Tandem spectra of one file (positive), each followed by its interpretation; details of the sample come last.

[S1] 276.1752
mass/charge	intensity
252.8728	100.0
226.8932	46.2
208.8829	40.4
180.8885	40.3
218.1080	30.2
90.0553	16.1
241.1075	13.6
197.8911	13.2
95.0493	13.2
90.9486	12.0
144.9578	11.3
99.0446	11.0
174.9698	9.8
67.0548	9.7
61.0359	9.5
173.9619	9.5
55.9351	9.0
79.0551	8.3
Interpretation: Low-mass fragments fit 90.0553 C3H8NO2+, 79.0551 C6H7+, 67.0548 C5H7+. RT = 0.7 min

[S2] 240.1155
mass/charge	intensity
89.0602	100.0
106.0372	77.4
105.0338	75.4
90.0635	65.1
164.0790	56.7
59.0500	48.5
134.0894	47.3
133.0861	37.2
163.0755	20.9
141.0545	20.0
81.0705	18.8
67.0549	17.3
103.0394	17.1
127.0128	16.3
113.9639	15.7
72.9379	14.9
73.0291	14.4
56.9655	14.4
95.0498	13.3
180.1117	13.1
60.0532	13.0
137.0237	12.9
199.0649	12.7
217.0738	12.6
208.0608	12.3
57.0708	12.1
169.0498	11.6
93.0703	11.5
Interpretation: Low-mass fragments fit 95.0498 C6H7O+, 93.0703 C7H9+, 81.0705 C6H9+, 67.0549 C5H7+, 59.0500 C3H7O+, 57.0708 C4H9+. RT = 0.7 min

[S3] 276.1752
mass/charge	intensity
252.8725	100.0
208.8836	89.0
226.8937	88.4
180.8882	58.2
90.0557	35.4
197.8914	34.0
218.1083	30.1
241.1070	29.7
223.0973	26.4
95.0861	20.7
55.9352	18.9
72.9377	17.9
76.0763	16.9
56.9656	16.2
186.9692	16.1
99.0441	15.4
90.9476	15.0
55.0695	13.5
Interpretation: Low-mass fragments fit 95.0861 C7H11+, 90.0557 C3H8NO2+, 76.0763 C3H10NO+. RT = 0.7 min

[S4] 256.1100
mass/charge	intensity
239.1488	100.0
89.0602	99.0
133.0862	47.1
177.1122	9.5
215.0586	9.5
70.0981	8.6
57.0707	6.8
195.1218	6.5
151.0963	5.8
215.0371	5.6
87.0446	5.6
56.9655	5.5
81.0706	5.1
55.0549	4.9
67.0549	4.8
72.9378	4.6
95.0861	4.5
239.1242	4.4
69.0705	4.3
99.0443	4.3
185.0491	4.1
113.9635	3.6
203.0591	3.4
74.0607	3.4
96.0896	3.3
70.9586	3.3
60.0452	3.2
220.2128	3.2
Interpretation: Probably not a sample metabolite as such: iron adduct ion, FeC10H25O2Na+. A better scan would help confirm this. Estimated probability 0.75. RT = 0.7 min

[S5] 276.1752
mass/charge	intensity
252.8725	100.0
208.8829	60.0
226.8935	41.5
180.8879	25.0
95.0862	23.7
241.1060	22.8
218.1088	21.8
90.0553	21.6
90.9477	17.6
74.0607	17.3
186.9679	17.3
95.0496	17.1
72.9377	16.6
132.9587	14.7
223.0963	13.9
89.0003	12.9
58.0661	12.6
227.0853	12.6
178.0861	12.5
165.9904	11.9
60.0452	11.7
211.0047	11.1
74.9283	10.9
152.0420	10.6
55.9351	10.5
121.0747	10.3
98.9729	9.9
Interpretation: Low-mass fragments fit 95.0862 C7H11+, 90.0553 C3H8NO2+, 74.0607 C3H8NO+, 60.0452 C2H6NO+, 58.0661 C3H8N+. RT = 0.7 min

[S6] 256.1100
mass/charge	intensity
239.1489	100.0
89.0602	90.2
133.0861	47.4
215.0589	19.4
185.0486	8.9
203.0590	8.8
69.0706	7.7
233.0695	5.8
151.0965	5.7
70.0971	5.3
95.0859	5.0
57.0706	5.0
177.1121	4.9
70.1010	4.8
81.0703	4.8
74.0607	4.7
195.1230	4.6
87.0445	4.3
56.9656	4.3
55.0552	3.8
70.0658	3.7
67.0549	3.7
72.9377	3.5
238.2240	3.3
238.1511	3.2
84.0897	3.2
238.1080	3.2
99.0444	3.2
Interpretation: Probably not a sample metabolite as such: iron adduct ion, FeC10H25O2Na+. A better scan would help confirm this. Estimated probability 0.75. RT = 0.7 min

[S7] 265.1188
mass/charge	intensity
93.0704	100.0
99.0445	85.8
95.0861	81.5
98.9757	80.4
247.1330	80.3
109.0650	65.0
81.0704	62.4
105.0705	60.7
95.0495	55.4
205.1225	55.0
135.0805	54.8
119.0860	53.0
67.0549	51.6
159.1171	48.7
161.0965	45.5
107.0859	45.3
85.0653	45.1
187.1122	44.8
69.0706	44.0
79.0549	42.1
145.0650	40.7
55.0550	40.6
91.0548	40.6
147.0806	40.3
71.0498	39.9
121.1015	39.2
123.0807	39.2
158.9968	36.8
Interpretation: Ion formula C13H17N2O4+; adduct and structure open. A better scan would help confirm this. Estimated probability 0.91. RT = 0.7 min.
Annotated peaks: 55.0550 C4H7+; 67.0549 C5H7+; 69.0706 C5H9+; 71.0498 C4H7O+; 79.0549 C6H7+; 81.0704 C6H9+; 85.0653 C5H9O+; 91.0548 C7H7+; 93.0704 C7H9+; 95.0495 C6H7O+; 95.0861 C7H11+; 99.0445 C5H7O2+; 105.0705 C8H9+; 107.0859 C8H11+; 109.0650 C7H9O+; 119.0860 C9H11+; 121.1015 C9H13+; 135.0805 C9H11O+; 145.0650 C10H9O+; 147.0806 C10H11O+; 159.1171 C12H15+; 161.0965 C11H13O+

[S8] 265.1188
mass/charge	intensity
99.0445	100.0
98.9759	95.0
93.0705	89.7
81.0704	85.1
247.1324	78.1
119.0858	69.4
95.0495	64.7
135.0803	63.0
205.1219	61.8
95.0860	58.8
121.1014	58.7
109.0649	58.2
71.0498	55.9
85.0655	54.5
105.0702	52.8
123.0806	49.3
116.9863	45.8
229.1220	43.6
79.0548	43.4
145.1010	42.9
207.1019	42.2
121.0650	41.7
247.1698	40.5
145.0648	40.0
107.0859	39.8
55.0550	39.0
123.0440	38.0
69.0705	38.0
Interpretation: Ion formula C13H17N2O4+; adduct and structure open. A better scan would help confirm this. Estimated probability 0.91. RT = 0.7 min.
Annotated peaks: 55.0550 C4H7+; 69.0705 C5H9+; 71.0498 C4H7O+; 79.0548 C6H7+; 81.0704 C6H9+; 85.0655 C5H9O+; 93.0705 C7H9+; 95.0495 C6H7O+; 95.0860 C7H11+; 99.0445 C5H7O2+; 105.0702 C8H9+; 107.0859 C8H11+; 109.0649 C7H9O+; 119.0858 C9H11+; 121.0650 C8H9O+; 121.1014 C9H13+; 123.0440 C7H7O2+; 135.0803 C9H11O+; 145.0648 C10H9O+; 145.1010 C11H13+; 207.1019 C12H15O3+ loss of CH2N2O

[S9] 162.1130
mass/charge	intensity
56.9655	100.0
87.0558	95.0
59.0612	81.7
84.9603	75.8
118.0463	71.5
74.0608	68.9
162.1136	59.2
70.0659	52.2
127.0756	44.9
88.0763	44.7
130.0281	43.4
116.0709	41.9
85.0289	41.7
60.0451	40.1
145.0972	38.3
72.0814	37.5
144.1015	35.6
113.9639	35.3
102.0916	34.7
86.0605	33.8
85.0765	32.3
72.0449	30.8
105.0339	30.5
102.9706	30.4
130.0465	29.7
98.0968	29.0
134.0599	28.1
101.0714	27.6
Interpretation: Ion formula probably C7H16NO3+. RT = 0.7 min

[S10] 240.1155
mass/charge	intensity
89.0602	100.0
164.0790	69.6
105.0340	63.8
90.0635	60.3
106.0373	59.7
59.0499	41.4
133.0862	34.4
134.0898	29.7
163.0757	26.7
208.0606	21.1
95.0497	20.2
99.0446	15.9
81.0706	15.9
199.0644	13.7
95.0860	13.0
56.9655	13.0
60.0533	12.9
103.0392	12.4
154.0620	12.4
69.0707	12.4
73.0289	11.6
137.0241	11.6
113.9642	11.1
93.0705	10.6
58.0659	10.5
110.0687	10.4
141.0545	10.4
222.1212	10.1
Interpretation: Low-mass fragments fit 95.0860 C7H11+, 93.0705 C7H9+, 81.0706 C6H9+, 69.0707 C5H9+, 59.0499 C3H7O+, 58.0659 C3H8N+. RT = 0.7 min

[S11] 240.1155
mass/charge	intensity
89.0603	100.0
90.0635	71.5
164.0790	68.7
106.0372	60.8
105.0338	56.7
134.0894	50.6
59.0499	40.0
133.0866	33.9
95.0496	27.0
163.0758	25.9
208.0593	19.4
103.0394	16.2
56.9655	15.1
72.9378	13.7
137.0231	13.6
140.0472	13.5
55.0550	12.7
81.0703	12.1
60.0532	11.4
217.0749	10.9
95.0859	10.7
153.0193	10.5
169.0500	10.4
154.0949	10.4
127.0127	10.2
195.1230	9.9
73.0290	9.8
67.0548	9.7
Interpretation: Low-mass fragments fit 95.0859 C7H11+, 81.0703 C6H9+, 67.0548 C5H7+, 59.0499 C3H7O+, 55.0550 C4H7+. RT = 0.7 min

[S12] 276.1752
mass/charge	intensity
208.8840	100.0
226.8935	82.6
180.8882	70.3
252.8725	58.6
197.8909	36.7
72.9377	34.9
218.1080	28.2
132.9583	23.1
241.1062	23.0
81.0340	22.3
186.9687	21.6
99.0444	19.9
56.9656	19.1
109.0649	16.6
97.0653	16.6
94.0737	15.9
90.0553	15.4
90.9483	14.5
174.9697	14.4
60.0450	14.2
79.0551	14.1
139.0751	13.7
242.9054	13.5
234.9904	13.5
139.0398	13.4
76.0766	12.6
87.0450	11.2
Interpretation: Low-mass fragments fit 90.0553 C3H8NO2+, 87.0450 C4H7O2+, 79.0551 C6H7+, 76.0766 C3H10NO+, 60.0450 C2H6NO+. RT = 0.7 min

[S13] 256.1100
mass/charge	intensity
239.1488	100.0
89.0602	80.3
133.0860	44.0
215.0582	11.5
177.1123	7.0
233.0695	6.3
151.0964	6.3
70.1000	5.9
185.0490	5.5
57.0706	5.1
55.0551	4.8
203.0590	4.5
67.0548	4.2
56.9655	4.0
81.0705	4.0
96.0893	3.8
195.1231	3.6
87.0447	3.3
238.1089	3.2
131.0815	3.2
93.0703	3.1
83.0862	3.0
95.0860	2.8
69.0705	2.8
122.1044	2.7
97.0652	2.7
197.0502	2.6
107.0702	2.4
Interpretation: Probably not a sample metabolite as such: iron adduct ion, FeC10H25O2Na+. A better scan would help confirm this. Estimated probability 0.76. RT = 0.7 min

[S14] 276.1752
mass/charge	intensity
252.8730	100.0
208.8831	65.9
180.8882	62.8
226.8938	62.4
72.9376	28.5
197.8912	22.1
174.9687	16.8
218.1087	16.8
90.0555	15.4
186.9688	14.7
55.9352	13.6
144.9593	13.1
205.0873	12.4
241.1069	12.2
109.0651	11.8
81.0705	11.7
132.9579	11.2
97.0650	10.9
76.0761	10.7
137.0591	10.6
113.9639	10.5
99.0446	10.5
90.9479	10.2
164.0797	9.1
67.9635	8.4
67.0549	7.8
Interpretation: Ion formula probably C20H22N+. The call may need more than this one scan. RT = 0.7 min

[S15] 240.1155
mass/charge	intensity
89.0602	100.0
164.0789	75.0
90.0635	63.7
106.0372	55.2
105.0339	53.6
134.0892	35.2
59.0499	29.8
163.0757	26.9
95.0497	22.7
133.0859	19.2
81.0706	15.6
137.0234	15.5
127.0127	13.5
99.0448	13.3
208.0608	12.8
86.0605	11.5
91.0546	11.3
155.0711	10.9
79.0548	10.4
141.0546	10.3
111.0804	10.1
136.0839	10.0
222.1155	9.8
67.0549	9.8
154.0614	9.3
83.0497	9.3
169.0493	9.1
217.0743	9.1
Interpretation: Low-mass fragments fit 91.0546 C7H7+, 86.0605 C4H8NO+, 83.0497 C5H7O+, 81.0706 C6H9+, 79.0548 C6H7+, 67.0549 C5H7+, 59.0499 C3H7O+. RT = 0.7 min

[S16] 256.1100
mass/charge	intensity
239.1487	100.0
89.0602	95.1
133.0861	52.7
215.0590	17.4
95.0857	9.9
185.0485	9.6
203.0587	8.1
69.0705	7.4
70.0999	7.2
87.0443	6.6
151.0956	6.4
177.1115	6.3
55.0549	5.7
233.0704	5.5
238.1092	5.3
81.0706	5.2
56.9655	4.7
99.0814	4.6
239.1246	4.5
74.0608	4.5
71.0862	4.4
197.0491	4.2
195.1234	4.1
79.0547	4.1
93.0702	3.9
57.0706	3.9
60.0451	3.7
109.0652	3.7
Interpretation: Probably not a sample metabolite as such: iron adduct ion, FeC10H25O2Na+. A better scan would help confirm this. Estimated probability 0.76. RT = 0.7 min

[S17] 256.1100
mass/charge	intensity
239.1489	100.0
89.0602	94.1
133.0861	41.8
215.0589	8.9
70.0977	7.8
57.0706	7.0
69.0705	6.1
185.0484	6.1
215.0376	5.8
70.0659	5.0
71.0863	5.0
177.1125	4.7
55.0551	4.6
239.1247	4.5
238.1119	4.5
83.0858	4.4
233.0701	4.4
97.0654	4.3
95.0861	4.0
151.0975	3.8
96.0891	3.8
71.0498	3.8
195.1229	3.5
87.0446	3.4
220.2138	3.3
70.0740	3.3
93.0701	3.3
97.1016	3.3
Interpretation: Probably not a sample metabolite as such: iron adduct ion, FeC10H25O2Na+. A better scan would help confirm this. Estimated probability 0.77. RT = 0.7 min

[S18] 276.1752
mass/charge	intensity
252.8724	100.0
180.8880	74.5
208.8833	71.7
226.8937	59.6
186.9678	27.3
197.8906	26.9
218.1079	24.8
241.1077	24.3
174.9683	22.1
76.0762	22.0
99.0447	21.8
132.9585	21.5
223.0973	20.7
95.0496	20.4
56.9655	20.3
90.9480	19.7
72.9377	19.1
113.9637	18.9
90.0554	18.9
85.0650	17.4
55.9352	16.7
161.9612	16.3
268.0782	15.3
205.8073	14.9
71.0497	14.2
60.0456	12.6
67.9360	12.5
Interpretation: Likely inorganic or metal-containing ion. A better scan would help confirm this. Estimated probability 0.78. RT = 0.7 min

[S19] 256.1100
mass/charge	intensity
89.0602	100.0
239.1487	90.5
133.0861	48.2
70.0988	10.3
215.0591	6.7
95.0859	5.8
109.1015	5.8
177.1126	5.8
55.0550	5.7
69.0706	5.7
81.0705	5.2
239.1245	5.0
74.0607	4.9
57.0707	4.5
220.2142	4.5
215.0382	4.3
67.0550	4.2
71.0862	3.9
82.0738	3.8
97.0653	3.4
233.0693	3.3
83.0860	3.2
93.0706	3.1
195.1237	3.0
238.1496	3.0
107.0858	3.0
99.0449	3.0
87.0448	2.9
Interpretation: Probably not a sample metabolite as such: iron adduct ion, FeC10H25O2Na+. A better scan would help confirm this. Estimated probability 0.76. RT = 0.7 min

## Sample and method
Source given for the study: chemicals
Acquired on: Q Exactive Plus
Preparation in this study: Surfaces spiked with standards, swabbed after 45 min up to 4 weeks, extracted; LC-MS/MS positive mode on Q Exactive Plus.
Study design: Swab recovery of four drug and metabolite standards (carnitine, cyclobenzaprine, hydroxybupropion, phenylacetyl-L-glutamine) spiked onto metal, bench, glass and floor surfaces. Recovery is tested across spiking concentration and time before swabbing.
This injection: setting: Floor surface; material: carnitine; dose: 1 uM; time: 45 min
Project: Swabbing Project Massive Documents data
